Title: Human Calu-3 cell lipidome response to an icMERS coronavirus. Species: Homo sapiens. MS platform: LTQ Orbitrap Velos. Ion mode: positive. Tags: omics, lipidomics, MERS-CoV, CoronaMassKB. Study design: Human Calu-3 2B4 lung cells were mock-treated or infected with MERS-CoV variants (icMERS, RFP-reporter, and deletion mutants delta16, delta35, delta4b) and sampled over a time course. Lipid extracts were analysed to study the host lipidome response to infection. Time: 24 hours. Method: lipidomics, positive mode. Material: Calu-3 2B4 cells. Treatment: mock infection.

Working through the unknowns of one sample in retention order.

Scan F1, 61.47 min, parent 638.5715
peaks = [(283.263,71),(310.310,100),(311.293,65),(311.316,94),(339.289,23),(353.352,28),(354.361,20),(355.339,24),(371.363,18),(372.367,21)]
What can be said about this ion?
Ion formula C39H76NO5+; adduct and structure open.

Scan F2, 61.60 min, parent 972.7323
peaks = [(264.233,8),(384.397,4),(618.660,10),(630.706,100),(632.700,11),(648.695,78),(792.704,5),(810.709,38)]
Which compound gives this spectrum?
Ion formula C54H102NO13+; adduct and structure open. This scan alone may not settle the call.

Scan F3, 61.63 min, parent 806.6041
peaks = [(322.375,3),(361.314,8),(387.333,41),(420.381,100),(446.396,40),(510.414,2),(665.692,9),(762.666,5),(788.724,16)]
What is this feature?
Ion formula C47H85NO7P+; adduct and structure open. This scan alone may not settle the call.

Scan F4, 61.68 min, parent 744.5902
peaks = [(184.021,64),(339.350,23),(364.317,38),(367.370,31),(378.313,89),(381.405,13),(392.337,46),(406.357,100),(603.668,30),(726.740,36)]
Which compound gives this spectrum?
Tentative composition C42H83NO7P+. This scan alone may not settle the call.

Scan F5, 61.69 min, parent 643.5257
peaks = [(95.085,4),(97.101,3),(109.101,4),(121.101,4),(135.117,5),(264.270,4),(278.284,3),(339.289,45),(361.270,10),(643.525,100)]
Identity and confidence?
Tentative composition C39H72NaO5+.
Fragment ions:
- m/z 643.525 precursor
- m/z 361.270 C21H38NaO3+
- m/z 339.289 C21H39O3+
- m/z 135.117 C10H15+
- m/z 121.101 C9H13+
- m/z 109.101 C8H13+
- m/z 97.101 C7H13+
- m/z 95.085 C7H11+

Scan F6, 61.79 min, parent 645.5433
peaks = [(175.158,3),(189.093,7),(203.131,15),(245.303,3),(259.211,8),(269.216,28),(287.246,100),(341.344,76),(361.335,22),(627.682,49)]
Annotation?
Tentative composition C41H73O5+. This scan alone may not settle the call. Some main peaks are unassigned, so the spectrum may be mixed.

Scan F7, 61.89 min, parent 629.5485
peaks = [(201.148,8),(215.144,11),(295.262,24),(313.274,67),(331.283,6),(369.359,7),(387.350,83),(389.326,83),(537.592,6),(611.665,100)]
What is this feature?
Ion formula C41H73O4+; adduct and structure open. This scan alone may not settle the call.

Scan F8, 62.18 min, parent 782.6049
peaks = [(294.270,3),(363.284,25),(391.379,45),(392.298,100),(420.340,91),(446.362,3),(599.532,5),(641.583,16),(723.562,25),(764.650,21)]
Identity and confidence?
Tentative composition C45H85NO7P+.

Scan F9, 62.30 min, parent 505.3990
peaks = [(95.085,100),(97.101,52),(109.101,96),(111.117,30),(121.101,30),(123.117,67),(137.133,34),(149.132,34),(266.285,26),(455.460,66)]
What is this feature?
Tentative composition C30H53N2O4+. This scan alone may not settle the call. (p = 0.80).
Fragment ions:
- m/z 266.285 C18H36N+
- m/z 149.132 C11H17+
- m/z 137.133 C10H17+
- m/z 123.117 C9H15+
- m/z 121.101 C9H13+
- m/z 111.117 C8H15+
- m/z 109.101 C8H13+
- m/z 97.101 C7H13+
- m/z 95.085 C7H11+

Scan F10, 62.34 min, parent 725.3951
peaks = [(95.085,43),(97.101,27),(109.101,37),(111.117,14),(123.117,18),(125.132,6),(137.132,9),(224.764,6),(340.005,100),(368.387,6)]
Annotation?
Low-mass fragments fit 137.132 C10H17+, 125.132 C9H17+, 123.117 C9H15+, 111.117 C8H15+, 109.101 C8H13+, 97.101 C7H13+, 95.085 C7H11+. No formula scored well. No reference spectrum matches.

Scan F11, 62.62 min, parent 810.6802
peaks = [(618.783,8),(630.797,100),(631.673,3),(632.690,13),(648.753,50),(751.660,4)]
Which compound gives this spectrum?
Ion formula C48H92NO8+; adduct and structure open. This scan alone may not settle the call. Some main peaks are unassigned, so the spectrum may be mixed.

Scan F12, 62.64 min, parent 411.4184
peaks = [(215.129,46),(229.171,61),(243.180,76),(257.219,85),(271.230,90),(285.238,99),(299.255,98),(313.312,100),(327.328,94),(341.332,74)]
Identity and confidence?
Tentative composition C27H55O2+. Some main peaks are unassigned, so the spectrum may be mixed.

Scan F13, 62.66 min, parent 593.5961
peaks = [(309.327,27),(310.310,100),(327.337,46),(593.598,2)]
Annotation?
Likely CCCCCCCCCCCCCCCCCC(=O)NCCNC(=O)CCCCCCCCCCCCCCCCC or a close isomer (C38H76N2O2, [M+H]+). Class: Fatty Acyls. (p = 0.75).
Fragment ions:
- m/z 593.598 precursor
- m/z 327.337 C20H43N2O+
- m/z 310.310 C20H40NO+
- m/z 309.327 C20H41N2+
Ranked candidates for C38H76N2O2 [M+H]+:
- 0.75 CCCCCCCCCCCCCCCCCC(=O)NCCNC(=O)CCCCCCCCCCCCCCCCC
- 0.25 something else

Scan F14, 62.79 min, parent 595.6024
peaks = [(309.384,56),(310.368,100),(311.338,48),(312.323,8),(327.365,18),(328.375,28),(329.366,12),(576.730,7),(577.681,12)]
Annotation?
Tentative composition C38H77N2O2+. The selected precursor is its M+2 isotope peak.

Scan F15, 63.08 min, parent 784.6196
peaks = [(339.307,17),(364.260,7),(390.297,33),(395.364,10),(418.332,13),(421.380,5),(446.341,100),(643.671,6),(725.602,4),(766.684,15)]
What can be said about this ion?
A weak lead: PE O-40:3, C45H86NO7P, [M+H]+. This scan alone may not settle the call. (p = 0.66).
Fragment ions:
- m/z 446.341 C24H49NO4P+
- m/z 421.380 C24H54O3P+
- m/z 418.332 C26H44NO3+
- m/z 364.260 C18H39NO4P+

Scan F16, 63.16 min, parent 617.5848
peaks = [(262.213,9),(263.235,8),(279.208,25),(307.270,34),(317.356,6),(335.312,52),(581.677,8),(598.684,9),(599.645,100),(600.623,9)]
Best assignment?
Tentative composition C41H77O3+. This scan alone may not settle the call. Some main peaks are unassigned, so the spectrum may be mixed.

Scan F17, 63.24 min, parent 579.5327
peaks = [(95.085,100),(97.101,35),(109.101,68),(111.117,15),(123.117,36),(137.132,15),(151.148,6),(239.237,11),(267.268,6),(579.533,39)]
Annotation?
Tentative composition C37H71O4+.
Fragment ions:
- m/z 579.533 precursor
- m/z 267.268 C18H35O+
- m/z 239.237 C16H31O+
- m/z 151.148 C11H19+
- m/z 137.132 C10H17+
- m/z 123.117 C9H15+
- m/z 111.117 C8H15+
- m/z 109.101 C8H13+
- m/z 97.101 C7H13+
- m/z 95.085 C7H11+

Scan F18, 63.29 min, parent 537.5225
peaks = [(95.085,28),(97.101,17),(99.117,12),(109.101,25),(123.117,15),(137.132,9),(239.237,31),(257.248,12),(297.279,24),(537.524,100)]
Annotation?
Candidate ion formulas, none certain: C35H69O3+, score 0.87. The first would be C35H68O3 as [M+H]+. Under C35H69O3+: assigned ions: 297.279 C19H37O2+, 257.248 C16H33O2+, 239.237 C16H31O+, 137.132 C10H17+, 123.117 C9H15+, 109.101 C8H13+, 99.117 C7H15+, 97.101 C7H13+, 95.085 C7H11+. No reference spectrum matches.

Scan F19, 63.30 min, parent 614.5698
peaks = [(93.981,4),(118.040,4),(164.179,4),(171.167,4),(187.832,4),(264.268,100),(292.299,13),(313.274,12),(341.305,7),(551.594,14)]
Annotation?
Ion formula C37H76NO5+; adduct and structure open. This scan alone may not settle the call. (p = 0.93).
Fragment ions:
- m/z 341.305 C21H41O3+
- m/z 313.274 C19H37O3+
- m/z 292.299 C20H38N+
- m/z 264.268 C18H34N+

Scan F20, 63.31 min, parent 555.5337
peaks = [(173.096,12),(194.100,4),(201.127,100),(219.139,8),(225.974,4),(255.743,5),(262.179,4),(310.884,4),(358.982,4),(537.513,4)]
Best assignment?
Tentative composition C35H71O4+. This scan alone may not settle the call.

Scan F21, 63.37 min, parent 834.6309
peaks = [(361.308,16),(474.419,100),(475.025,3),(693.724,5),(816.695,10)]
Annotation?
Ion formula C49H89NO7P+; adduct and structure open. Class: Glycerophospholipids. This scan alone may not settle the call. (p = 0.90).
Fragment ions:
- m/z 361.308 C24H41O2+

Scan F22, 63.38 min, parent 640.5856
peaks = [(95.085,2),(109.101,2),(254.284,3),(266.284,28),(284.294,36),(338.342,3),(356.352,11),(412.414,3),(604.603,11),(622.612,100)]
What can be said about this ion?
Ion formula C39H78NO5+; adduct and structure open. Some main peaks are unassigned, so the spectrum may be mixed.

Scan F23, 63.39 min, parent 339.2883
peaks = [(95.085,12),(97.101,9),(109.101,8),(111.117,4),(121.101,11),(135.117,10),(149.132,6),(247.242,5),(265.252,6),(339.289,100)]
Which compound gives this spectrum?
Likely formula C21H40O4 ([M+H-H2O]+, ion C21H39O3+). (p = 0.84).
Fragment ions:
- m/z 339.289 precursor
- m/z 265.252 C18H33O+
- m/z 247.242 C18H31+
- m/z 149.132 C11H17+
- m/z 135.117 C10H15+
- m/z 121.101 C9H13+
- m/z 111.117 C8H15+
- m/z 109.101 C8H13+
- m/z 97.101 C7H13+
- m/z 95.085 C7H11+

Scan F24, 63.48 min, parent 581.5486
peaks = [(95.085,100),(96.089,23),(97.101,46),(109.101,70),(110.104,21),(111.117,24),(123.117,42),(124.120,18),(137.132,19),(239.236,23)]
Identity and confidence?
Candidate ion formulas, none certain: C37H73O4+, score 0.73. The first would be C37H72O4 as [M+H]+. Under C37H73O4+: peaks explained: 239.236 C16H31O+, 137.132 C10H17+, 123.117 C9H15+, 111.117 C8H15+, 109.101 C8H13+, 97.101 C7H13+, 95.085 C7H11+. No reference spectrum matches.

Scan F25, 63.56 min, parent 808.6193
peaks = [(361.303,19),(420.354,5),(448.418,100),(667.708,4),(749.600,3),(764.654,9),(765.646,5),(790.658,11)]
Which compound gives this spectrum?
Ion formula C47H87NO7P+; adduct and structure open. Class: Glycerophospholipids. This scan alone may not settle the call. (p = 0.97)

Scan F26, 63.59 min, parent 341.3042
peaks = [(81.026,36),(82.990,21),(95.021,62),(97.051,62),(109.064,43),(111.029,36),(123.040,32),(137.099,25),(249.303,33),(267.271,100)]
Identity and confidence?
Ion formula C21H41O3+; adduct and structure open. This scan alone may not settle the call. Some main peaks are unassigned, so the spectrum may be mixed.

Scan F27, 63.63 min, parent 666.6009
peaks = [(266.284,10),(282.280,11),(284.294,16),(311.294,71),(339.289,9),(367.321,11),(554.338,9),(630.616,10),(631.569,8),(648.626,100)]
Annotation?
Ion formula C41H80NO5+; adduct and structure open.

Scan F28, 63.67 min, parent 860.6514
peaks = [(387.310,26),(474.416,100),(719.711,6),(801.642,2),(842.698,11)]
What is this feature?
Ion formula C51H91NO7P+; adduct and structure open. This scan alone may not settle the call.

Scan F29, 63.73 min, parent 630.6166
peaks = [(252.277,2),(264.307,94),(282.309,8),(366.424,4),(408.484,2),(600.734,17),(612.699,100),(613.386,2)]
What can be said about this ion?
Ion formula C42H80NO2+; adduct and structure open. This scan alone may not settle the call. Some main peaks are unassigned, so the spectrum may be mixed.

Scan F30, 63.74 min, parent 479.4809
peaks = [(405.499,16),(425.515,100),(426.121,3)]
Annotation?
Tentative composition C32H63O2+. This scan alone may not settle the call. Some main peaks are unassigned, so the spectrum may be mixed.
